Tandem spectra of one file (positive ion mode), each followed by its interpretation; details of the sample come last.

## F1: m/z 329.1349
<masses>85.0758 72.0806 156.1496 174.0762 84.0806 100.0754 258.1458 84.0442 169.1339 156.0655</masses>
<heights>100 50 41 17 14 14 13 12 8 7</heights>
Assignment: Small ions: 169.1339 C9H17N2O+, 156.0655 C7H10NO3+, 100.0754 C5H10NO+, 85.0758 C4H9N2+, 84.0806 C5H10N+, 84.0442 C4H6NO+, 72.0806 C4H10N+. No confident formula. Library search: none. Elutes at 64 s.

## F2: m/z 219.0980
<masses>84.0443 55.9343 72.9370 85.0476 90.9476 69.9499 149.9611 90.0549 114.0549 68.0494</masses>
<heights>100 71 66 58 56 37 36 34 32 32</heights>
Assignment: Ion C8H15N2O5+, likely [M+H]+ of C8H14N2O5; structure open. Some main peaks are unassigned, so the spectrum may be mixed. Elutes at 64 s.

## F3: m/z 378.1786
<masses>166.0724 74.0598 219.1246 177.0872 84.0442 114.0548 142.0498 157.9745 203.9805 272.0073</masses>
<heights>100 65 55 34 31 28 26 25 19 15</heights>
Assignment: Small ions: 166.0724 C6H8N5O+, 142.0498 C6H8NO3+, 114.0548 C5H8NO2+, 84.0442 C4H6NO+, 74.0598 C3H8NO+. No confident formula. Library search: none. Elutes at 65 s.

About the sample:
Organism or sample type: Escherichia coli
Instrument: Orbitrap ID-X
Preparation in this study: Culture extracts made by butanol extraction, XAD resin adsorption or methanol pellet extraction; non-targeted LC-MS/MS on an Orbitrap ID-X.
Run details: extract: methanol pellet extraction; medium: M20; method: Orbitrap ID-X LC-MS/MS
Dataset: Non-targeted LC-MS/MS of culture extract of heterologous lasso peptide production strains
